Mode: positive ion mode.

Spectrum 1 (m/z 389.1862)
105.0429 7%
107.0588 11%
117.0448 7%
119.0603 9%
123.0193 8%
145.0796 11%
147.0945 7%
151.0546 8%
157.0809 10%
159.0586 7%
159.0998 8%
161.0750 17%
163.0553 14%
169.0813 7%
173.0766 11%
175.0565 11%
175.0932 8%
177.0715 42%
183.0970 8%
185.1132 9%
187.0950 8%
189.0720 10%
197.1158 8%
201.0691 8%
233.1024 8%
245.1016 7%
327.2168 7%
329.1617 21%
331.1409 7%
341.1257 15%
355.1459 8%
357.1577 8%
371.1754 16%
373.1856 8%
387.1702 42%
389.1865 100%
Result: Mass differences fit H2O to 371.1754. Fragments with one fitting formula: 151.0546 C12H7+, 123.0193 C5H3N2O2+, 119.0603 C7H7N2+, 117.0448 C7H5N2+. RT 1.5 min.

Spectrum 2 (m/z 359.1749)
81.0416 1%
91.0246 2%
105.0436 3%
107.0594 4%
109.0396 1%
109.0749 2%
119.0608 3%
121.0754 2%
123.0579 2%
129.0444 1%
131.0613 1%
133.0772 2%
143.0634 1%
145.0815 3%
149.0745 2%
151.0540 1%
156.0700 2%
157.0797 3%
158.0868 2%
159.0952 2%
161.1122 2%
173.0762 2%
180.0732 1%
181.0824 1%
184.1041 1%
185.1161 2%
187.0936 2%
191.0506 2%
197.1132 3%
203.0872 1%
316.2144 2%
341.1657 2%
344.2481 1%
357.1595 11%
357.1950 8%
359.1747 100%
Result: Fragments with one fitting formula: 129.0444 C8H5N2+, 119.0608 C7H7N2+, 109.0396 C5H5N2O+. RT 1.5 min.

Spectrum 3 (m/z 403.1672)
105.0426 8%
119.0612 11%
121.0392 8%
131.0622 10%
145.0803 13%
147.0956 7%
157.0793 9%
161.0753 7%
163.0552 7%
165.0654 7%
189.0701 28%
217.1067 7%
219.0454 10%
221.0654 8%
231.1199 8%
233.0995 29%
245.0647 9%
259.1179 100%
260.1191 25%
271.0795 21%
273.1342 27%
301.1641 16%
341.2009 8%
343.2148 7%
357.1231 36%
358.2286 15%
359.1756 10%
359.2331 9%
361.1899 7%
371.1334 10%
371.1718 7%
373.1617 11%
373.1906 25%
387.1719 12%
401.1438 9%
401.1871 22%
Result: Fragments with one fitting formula: 165.0654 C8H9N2O2+, 121.0392 C6H5N2O+. RT 1.5 min.

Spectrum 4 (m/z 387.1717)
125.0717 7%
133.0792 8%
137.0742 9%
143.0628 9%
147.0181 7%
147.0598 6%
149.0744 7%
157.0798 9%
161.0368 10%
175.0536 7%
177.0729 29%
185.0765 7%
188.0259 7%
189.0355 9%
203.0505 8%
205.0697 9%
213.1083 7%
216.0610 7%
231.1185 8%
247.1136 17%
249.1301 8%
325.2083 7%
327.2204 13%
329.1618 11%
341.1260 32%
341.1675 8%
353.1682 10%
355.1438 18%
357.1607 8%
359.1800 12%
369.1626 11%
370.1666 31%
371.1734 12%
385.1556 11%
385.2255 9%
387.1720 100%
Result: Mass differences fit CH2O to 357.1607, CH4O to 355.1438. RT 1.5 min.

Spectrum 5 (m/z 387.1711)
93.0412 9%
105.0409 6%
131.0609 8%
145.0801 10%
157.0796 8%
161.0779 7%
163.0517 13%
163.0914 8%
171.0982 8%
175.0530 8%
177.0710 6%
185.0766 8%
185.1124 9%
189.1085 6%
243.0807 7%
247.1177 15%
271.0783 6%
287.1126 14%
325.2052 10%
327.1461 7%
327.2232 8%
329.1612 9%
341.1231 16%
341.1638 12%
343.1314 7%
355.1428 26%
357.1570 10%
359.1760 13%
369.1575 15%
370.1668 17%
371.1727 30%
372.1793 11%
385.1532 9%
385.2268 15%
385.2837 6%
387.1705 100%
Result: Mass differences fit CO to 359.1760, CH2O2 to 341.1638. RT 1.5 min.

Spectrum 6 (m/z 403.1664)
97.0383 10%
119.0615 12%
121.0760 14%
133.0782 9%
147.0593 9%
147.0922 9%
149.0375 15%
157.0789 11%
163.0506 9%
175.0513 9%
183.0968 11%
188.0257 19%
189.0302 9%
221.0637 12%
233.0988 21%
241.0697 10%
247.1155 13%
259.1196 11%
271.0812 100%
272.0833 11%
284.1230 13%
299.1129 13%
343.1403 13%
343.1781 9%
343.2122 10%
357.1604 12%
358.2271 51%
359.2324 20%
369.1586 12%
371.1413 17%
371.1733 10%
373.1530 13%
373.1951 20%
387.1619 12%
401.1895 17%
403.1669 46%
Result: Mass differences fit CH2O2 to 357.1604. Fragments with one fitting formula: 147.0922 C9H11N2+. RT 1.5 min.

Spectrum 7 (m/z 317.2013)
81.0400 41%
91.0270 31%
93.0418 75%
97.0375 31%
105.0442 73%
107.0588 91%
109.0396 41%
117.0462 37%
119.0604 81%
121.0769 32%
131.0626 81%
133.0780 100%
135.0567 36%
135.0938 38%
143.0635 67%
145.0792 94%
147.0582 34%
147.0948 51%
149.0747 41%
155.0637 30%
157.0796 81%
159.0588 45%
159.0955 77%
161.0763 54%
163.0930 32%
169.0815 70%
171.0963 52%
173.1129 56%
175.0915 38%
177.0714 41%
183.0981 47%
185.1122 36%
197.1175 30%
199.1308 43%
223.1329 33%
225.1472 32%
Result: Fragments with one fitting formula: 119.0604 C7H7N2+, 109.0396 C5H5N2O+, 105.0442 C6H5N2+. RT 1.5 min.

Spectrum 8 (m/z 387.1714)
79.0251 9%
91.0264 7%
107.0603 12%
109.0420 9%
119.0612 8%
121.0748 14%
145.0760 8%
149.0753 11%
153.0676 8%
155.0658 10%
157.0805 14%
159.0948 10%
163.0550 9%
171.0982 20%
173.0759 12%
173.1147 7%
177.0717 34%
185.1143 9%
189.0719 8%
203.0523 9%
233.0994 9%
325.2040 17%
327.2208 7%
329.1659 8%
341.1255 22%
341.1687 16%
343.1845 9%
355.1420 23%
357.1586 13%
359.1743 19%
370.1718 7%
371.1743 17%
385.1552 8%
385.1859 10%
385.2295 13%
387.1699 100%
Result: Fragments with one fitting formula: 107.0603 C6H7N2+. RT 1.5 min.

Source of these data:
Organism: Sarcophyton glaucum
Acquired on: maXis
Material: soft coral, dried
Setting: marine, 5-30 m depth
Method: C18 reverse phase, ESI positive, maXis
Extract: dichloromethane-methanol (1:1)
Title: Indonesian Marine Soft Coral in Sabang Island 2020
Keywords: Diterpenoid, Cembrane, Sabang Island
Repository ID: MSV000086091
